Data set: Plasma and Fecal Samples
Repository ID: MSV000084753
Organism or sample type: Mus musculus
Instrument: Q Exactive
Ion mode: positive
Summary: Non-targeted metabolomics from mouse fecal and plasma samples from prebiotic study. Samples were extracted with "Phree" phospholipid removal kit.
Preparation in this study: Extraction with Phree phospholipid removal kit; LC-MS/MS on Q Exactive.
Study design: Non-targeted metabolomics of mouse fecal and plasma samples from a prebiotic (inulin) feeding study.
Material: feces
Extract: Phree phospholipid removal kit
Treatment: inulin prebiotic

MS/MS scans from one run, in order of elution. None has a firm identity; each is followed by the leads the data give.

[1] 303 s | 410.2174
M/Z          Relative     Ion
86.0971      18           C5H12N+
136.0759     29           C8H10NO+
165.0547     13           C9H9O3+
182.0813     14           C9H12NO3+
275.2008     24           C18H27O2+
293.2111     17           C18H29O3+
312.2536     23
374.1948     15
392.2031     36
410.2162     100          precursor
ID: Tentative composition C21H32NO7+.

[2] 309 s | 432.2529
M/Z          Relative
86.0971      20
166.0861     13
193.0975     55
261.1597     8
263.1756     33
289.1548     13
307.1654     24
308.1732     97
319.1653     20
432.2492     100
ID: By mass alone: 86.0971 C5H12N+. No formula scored well. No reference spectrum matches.

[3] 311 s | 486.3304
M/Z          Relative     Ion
85.0654      8            C5H9O+
87.0447      19           C4H7O2+
89.0603      100          C4H9O2+
115.0757     8            C6H11O2+
129.0911     9            C7H13O2+
133.0862     77           C6H13O3+
143.1066     12           C8H15O2+
177.0547     15           C10H9O3+
177.1124     23           C8H17O4+
371.2267     9            C16H35O9+
ID: C22H48NO10+; most likely C22H44O10 as [M+NH4]+. No structure assigned.

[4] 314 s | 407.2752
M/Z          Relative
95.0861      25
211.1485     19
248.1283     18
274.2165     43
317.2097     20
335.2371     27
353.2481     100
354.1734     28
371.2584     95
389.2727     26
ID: By mass alone: 95.0861 C7H11+. No formula scored well. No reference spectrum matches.

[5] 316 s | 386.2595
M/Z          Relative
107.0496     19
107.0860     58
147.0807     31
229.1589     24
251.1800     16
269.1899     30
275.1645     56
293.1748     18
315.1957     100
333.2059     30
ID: By mass alone: 107.0860 C8H11+, 107.0496 C7H7O+. No formula scored well. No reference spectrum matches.

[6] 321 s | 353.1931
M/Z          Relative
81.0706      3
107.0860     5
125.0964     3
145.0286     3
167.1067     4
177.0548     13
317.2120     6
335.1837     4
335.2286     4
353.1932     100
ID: Losses from the precursor: H2O to 335.1837. By mass alone: 125.0964 C8H13O+, 107.0860 C8H11+, 81.0706 C6H9+. No formula scored well. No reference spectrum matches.

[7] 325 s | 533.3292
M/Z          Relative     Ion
126.0223     100          C2H8NO3S+
147.1171     8            C11H15+
159.1171     11           C12H15+
161.1326     11           C12H17+
261.1235     8            C14H17N2O3+
319.2420     15
337.2528     40
355.2635     21           C24H35O2+
462.2676     52           C26H40NO4S+ loss of H9NO3
480.2783     87           C26H42NO5S+ loss of 2 H2O + NH3
ID: [M+NH4]+ of C26H45NO7S; best candidate, uncertain: taurohyocholic acid, CC(CCC(=O)NCCS(=O)(=O)O)C1CCC2C3C(O)C(O)C4CC(O)CCC4(C)C3CCC12C. Class: Steroids and steroid derivatives.
Candidates for C26H45NO7S [M+NH4]+, with the chance of each: taurohyocholic acid, CC(CCC(=O)NCCS(=O)(=O)O)C1CCC2C3C(O)C(O)C4CC(O)CCC4(C)C3CCC12C, p=66%; CC(CCC(=O)NCCS(=O)(=O)O)C1CCC2C3(O)CCC4CC(O)CCC4(C)C3CC(O)C12C, p=5%; something else, p=29%

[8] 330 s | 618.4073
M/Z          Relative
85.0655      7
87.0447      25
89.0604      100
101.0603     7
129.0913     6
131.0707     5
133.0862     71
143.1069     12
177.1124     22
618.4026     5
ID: By mass alone: 143.1069 C8H15O2+, 133.0862 C6H13O3+, 129.0913 C7H13O2+, 101.0603 C5H9O2+, 89.0604 C4H9O2+, 87.0447 C4H7O2+, 85.0655 C5H9O+. Candidate ion formulas, none certain: C28H60NO13+, score 0.32. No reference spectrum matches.
